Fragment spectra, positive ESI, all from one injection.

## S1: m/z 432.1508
97.0285 / 265 C5H5O2+
217.0862 / 187 C13H13O3+
243.1015 / 196 C15H15O3+
245.0808 / 249
259.0980 / 232
263.0917 / 214 C14H15O5+
273.0762 / 240 C15H13O5+
287.0917 / 356 C16H15O5+
289.1075 / 221 C16H17O5+
291.0861 / 222 C15H15O6+
305.1025 / 416 C16H17O6+
315.0867 / 338 C17H15O6+
319.0811 / 195 C16H15O7+
323.1123 / 198 C16H19O7+
333.0972 / 717 C17H17O7+
333.1343 / 240
337.0918 / 186 C16H17O8+
351.0706 / 220 C16H15O9+
351.1078 / 757 C17H19O8+
361.0914 / 567 C18H17O8+
361.1302 / 265
369.1193 / 447 C17H21O9+
379.0635 / 200
379.1028 / 1000 C18H19O9+
379.1411 / 270
397.0738 / 203
397.1133 / 757 C18H21O10+
415.1212 / 266
Result: C18H26NO11+; most likely C18H22O11 as [M+NH4]+. No structure assigned. Retention 0.7 min.

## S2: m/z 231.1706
83.0496 / 401 C5H7O+
86.0966 / 487 C5H12N+
93.0700 / 508 C7H9+
95.0494 / 372 C6H7O+
107.0857 / 609 C8H11+
109.0648 / 391 C7H9O+
111.0442 / 674 C6H7O2+
111.0806 / 590 C7H11O+
114.0916 / 751 C6H12NO+
115.0868 / 469 C5H11N2O+
121.0649 / 406 C8H9O+
125.0602 / 376 C7H9O2+
128.0706 / 399 C6H10NO2+
132.1021 / 502 C6H14NO2+
135.0806 / 432 C9H11O+
153.0551 / 708
153.0912 / 1000 C9H13O2+
155.0709 / 431
167.0703 / 671
171.0222 / 503
171.1019 / 393 C9H15O3+
189.1239 / 388 C8H17N2O3+
195.0655 / 505
195.1014 / 489
196.1330 / 526 C11H18NO2+
202.1232 / 649
213.0637 / 576
213.1030 / 547
Result: C11H23N2O3+; most likely C11H22N2O3 as [M+H]+. No structure assigned. A better scan would help confirm this. Retention 2.6 min.

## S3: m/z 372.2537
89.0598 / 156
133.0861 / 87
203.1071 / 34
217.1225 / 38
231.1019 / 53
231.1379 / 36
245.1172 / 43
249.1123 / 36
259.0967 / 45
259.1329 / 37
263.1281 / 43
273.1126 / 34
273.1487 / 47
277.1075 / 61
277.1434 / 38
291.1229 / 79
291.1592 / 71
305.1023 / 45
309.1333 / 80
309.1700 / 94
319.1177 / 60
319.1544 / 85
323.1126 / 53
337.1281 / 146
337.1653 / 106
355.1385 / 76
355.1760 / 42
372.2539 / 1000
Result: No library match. No formula scored well. Low-mass fragments fit 133.0861 C6H13O3+, 89.0598 C4H9O2+. Retention 5.5 min.

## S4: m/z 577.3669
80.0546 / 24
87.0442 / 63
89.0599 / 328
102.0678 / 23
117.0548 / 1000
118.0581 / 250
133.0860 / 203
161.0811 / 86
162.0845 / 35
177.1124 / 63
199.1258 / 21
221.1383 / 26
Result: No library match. No formula scored well. Low-mass fragments fit 161.0811 C7H13O4+, 133.0860 C6H13O3+, 117.0548 C5H9O3+, 89.0599 C4H9O2+, 87.0442 C4H7O2+. Retention 5.6 min.

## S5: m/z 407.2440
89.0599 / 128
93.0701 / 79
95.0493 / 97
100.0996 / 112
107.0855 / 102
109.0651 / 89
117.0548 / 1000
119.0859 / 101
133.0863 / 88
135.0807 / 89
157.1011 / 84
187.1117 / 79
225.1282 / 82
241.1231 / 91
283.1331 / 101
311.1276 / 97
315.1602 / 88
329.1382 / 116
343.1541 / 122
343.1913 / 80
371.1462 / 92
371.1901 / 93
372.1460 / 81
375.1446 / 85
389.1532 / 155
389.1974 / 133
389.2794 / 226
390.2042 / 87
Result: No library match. No formula scored well. Low-mass fragments fit 157.1011 C12H13+, 135.0807 C9H11O+, 133.0863 C6H13O3+, 119.0859 C9H11+, 117.0548 C5H9O3+, 109.0651 C7H9O+, 107.0855 C8H11+, 95.0493 C6H7O+, 93.0701 C7H9+, 89.0599 C4H9O2+. Retention 6.2 min.

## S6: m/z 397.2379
93.0701 / 121 C7H9+
105.0701 / 111 C8H9+
107.0858 / 116 C8H11+
109.0650 / 227 C7H9O+
117.0548 / 176 C5H9O3+
119.0858 / 141 C9H11+
121.1012 / 120 C9H13+
123.0806 / 116 C8H11O+
131.0858 / 115 C10H11+
133.1013 / 109 C10H13+
137.0599 / 962 C8H9O2+
138.0633 / 730
145.1014 / 153 C11H13+
151.0756 / 147 C9H11O2+
157.1012 / 112 C12H13+
159.0804 / 117 C11H11O+
161.0967 / 108 C11H13O+
165.0910 / 132 C10H13O2+
169.0865 / 252 C9H13O3+
170.0897 / 234
171.1170 / 199 C13H15+
199.1121 / 126 C14H15O+
201.1120 / 313 C10H17O4+
202.1157 / 418
217.1225 / 125 C14H17O2+
362.1692 / 191
380.1769 / 131
397.2399 / 1000 C25H33O4+ precursor
Result: Best ion formula, uncertain: C25H33O4+. A better scan would help confirm this. Retention 7.1 min.

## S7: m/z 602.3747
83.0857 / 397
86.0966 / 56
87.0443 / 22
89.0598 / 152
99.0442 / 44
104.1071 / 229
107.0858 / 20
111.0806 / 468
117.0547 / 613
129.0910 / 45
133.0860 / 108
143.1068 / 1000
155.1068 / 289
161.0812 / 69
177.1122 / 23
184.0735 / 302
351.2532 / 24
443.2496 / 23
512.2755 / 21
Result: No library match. Ranked ion formulas (unconfirmed): C27H56NO13+ (96% of fragment height). Low-mass fragments fit 161.0812 C7H13O4+, 155.1068 C9H15O2+, 143.1068 C8H15O2+, 133.0860 C6H13O3+, 117.0547 C5H9O3+, 111.0806 C7H11O+, 104.1071 C5H14NO+, 89.0598 C4H9O2+, 86.0966 C5H12N+, 83.0857 C6H11+. Retention 8.3 min.

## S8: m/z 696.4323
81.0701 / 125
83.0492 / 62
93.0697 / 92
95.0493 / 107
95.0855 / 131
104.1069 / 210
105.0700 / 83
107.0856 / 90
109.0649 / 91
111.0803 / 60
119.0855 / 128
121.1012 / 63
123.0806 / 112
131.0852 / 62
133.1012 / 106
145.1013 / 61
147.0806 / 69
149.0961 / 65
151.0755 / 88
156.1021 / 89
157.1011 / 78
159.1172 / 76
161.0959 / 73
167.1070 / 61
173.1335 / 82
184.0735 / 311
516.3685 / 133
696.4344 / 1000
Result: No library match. Ranked ion formulas (unconfirmed): C37H62NO11+ (96% of fragment height). Assuming C37H62NO11+: fragments: 516.3685 C31H50NO5+, 173.1335 C13H17+, 167.1070 C10H15O2+, 161.0959 C11H13O+, 159.1172 C12H15+, 157.1011 C12H13+, 156.1021 C8H14NO2+, 151.0755 C9H11O2+, 149.0961 C10H13O+, 147.0806 C10H11O+, 145.1013 C11H13+, 133.1012 C10H13+, 131.0852 C10H11+, 123.0806 C8H11O+, 121.1012 C9H13+, 119.0855 C9H11+, 111.0803 C7H11O+, 109.0649 C7H9O+, 107.0856 C8H11+, 105.0700 C8H9+, 95.0855 C7H11+, 95.0493 C6H7O+, 93.0697 C7H9+, 83.0492 C5H7O+, 81.0701 C6H9+. Losses from the precursor: C6H12O6 to 516.3685. Retention 8.7 min.

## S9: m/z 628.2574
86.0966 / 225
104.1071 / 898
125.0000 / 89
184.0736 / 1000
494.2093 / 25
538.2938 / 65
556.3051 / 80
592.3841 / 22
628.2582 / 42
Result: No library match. No formula scored well. Low-mass fragments fit 104.1071 C5H14NO+, 86.0966 C5H12N+. Retention 8.7 min.

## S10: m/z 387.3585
81.0701 / 55 C6H9+
93.0700 / 67 C7H9+
95.0492 / 46 C6H7O+
95.0856 / 90 C7H11+
97.0648 / 47 C6H9O+
105.0701 / 61 C8H9+
107.0856 / 88 C8H11+
109.0651 / 46 C7H9O+
109.1011 / 50 C8H13+
119.0858 / 72 C9H11+
121.1014 / 51 C9H13+
123.0805 / 45 C8H11O+
131.0856 / 50 C10H11+
133.1016 / 62 C10H13+
135.0805 / 56 C9H11O+
143.0856 / 46 C11H11+
145.1015 / 59 C11H13+
147.0808 / 47 C10H11O+
147.1168 / 51 C11H15+
149.0965 / 71 C10H13O+
155.1060 / 50 C9H15O2+
157.1013 / 47 C12H13+
159.1169 / 57 C12H15+
161.0960 / 57 C11H13O+
175.1120 / 49 C12H15O+
268.2638 / 1000 C17H34NO+
369.2068 / 91
387.3586 / 96 C22H47N2O3+ precursor
Result: Tentatively CCCCCCCCCCCCCC(=O)NCCC[N+](C)(C)CC(O)CO or a related isomer (C22H47N2O3, [M]+). Retention 8.9 min.
Structure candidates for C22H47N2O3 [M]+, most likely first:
- CCCCCCCCCCCCCC(=O)NCCC[N+](C)(C)CC(O)CO 0.37
- not listed 0.63

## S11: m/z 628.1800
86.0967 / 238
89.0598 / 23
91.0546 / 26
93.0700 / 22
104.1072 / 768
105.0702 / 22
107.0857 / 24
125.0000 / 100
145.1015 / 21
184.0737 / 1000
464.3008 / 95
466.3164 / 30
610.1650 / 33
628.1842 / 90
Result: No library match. Ranked ion formulas (unconfirmed): C27H35NO14P+ (87% of fragment height). Low-mass fragments fit 104.1072 C5H14NO+, 86.0967 C5H12N+. Retention 9.4 min.

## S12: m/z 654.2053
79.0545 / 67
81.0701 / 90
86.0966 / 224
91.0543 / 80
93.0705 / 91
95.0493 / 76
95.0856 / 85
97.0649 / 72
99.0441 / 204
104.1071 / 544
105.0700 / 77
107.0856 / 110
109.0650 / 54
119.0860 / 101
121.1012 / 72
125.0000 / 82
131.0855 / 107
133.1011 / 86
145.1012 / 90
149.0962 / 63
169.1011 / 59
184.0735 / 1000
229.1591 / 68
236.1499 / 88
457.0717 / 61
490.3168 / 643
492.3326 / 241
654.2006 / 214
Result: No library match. No formula scored well. Low-mass fragments fit 169.1011 C13H13+, 149.0962 C10H13O+, 145.1012 C11H13+, 133.1011 C10H13+, 131.0855 C10H11+, 121.1012 C9H13+, 119.0860 C9H11+, 109.0650 C7H9O+, 107.0856 C8H11+, 105.0700 C8H9+, 104.1071 C5H14NO+, 99.0441 C5H7O2+, 97.0649 C6H9O+, 95.0856 C7H11+, 95.0493 C6H7O+, 91.0543 C7H7+, 86.0966 C5H12N+, 81.0701 C6H9+, 79.0545 C6H7+. Retention 9.5 min.

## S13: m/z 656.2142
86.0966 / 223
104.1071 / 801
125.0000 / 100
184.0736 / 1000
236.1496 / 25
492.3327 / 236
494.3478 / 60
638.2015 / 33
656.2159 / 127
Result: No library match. Ranked ion formulas (unconfirmed): C36H34NO11+ (78% of fragment height); C31H39NNaO11S+ (80% of fragment height). If right, neutral C36H33NO11, [M+H]+. Assuming C36H34NO11+: peaks explained: 104.1071 C5H14NO+, 86.0966 C5H12N+. Retention 9.7 min.

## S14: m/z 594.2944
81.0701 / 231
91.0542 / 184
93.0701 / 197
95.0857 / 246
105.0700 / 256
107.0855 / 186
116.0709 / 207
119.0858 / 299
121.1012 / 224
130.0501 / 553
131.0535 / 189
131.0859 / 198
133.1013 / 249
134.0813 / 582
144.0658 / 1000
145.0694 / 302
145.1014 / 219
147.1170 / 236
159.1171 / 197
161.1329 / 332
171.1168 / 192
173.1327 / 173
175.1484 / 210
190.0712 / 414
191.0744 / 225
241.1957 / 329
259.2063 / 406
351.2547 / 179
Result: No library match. Ranked ion formulas (unconfirmed): C27H48NO11S+ (95% of fragment height). Assuming C27H48NO11S+: main product ions: 259.2063 C18H27O+, 241.1957 C18H25+, 191.0744 C8H15O3S+, 190.0712 C7H12NO5+, 175.1484 C13H19+, 173.1327 C13H17+, 171.1168 C13H15+, 161.1329 C12H17+, 159.1171 C12H15+, 147.1170 C11H15+, 145.1014 C11H13+, 144.0658 C6H10NO3+, 134.0813 C5H12NO3+, 133.1013 C10H13+, 131.0859 C10H11+, 130.0501 C5H8NO3+, 121.1012 C9H13+, 119.0858 C9H11+, 116.0709 C5H10NO2+, 107.0855 C8H11+, 105.0700 C8H9+, 95.0857 C7H11+, 93.0701 C7H9+, 91.0542 C7H7+, 81.0701 C6H9+. Retention 9.8 min.

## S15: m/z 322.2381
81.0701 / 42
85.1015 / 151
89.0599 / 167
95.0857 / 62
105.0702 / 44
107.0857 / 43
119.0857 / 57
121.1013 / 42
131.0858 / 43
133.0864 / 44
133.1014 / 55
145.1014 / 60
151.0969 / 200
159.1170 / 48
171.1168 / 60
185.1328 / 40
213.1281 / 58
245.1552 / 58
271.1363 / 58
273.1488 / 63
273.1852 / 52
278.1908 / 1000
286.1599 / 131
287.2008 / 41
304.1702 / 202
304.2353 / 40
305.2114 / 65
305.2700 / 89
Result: C19H32NO3+; most likely C19H28O3 as [M+NH4]+. No structure assigned. Some main peaks are unassigned, so the spectrum may be mixed. Retention 10.3 min.

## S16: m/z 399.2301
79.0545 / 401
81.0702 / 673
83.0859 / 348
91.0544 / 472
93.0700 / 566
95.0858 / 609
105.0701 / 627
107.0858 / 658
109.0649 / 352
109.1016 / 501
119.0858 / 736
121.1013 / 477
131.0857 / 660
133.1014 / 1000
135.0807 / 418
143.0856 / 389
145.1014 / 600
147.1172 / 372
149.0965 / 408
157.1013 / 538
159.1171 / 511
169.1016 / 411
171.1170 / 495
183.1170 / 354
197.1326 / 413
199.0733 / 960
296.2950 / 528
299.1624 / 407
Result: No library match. No formula scored well. Low-mass fragments fit 171.1170 C13H15+, 169.1016 C13H13+, 159.1171 C12H15+, 157.1013 C12H13+, 149.0965 C10H13O+, 147.1172 C11H15+, 145.1014 C11H13+, 143.0856 C11H11+, 135.0807 C9H11O+, 133.1014 C10H13+, 131.0857 C10H11+, 121.1013 C9H13+, 119.0858 C9H11+, 109.1016 C8H13+, 109.0649 C7H9O+, 107.0858 C8H11+, 105.0701 C8H9+, 95.0858 C7H11+, 93.0700 C7H9+, 91.0544 C7H7+, 83.0859 C6H11+, 81.0702 C6H9+, 79.0545 C6H7+. Retention 10.5 min.

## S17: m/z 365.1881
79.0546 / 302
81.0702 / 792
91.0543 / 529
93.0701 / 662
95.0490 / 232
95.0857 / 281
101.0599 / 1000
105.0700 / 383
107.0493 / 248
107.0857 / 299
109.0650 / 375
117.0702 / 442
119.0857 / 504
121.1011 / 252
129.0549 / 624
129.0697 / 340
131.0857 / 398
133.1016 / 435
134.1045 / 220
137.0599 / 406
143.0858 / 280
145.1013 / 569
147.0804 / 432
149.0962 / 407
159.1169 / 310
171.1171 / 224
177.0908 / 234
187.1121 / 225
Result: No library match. Ranked ion formulas (unconfirmed): C21H30ClO3+ (100% of fragment height). Low-mass fragments fit 171.1171 C13H15+, 159.1169 C12H15+, 149.0962 C10H13O+, 145.1013 C11H13+, 143.0858 C11H11+, 137.0599 C8H9O2+, 133.1016 C10H13+, 131.0857 C10H11+, 129.0697 C10H9+, 129.0549 C6H9O3+, 121.1011 C9H13+, 119.0857 C9H11+, 117.0702 C9H9+, 109.0650 C7H9O+, 107.0857 C8H11+, 107.0493 C7H7O+, 105.0700 C8H9+, 101.0599 C5H9O2+, 95.0857 C7H11+, 95.0490 C6H7O+, 93.0701 C7H9+, 91.0543 C7H7+, 81.0702 C6H9+, 79.0546 C6H7+. Retention 10.7 min.

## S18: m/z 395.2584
89.0600 / 310
93.0701 / 233 C7H9+
95.0493 / 242 C6H7O+
105.0700 / 210 C8H9+
107.0855 / 160 C8H11+
119.0857 / 228 C9H11+
121.1012 / 296 C9H13+
123.0807 / 317 C8H11O+
131.0858 / 255 C10H11+
133.1015 / 311 C10H13+
135.0809 / 145 C9H11O+
135.1168 / 197 C10H15+
143.0859 / 151 C11H11+
145.1014 / 446 C11H13+
161.0965 / 275 C11H13O+
163.1122 / 194 C11H15O+
171.1173 / 203 C13H15+
173.0971 / 148 C12H13O+
173.1328 / 1000 C13H17+
189.1274 / 366 C13H17O+
191.1433 / 330 C13H19O+
195.1230 / 149
201.1273 / 197 C14H17O+
205.1225 / 439 C13H17O2+
231.1383 / 220 C15H19O2+
363.2305 / 198
378.3304 / 144
395.2578 / 395 C26H35O3+ precursor
Result: Best ion formula, uncertain: C26H35O3+. Retention 10.9 min.

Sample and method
Source given for the study: Ocean Environmental Samples
Mass spectrometer: Q Exactive
Method: Q Exactive
Study: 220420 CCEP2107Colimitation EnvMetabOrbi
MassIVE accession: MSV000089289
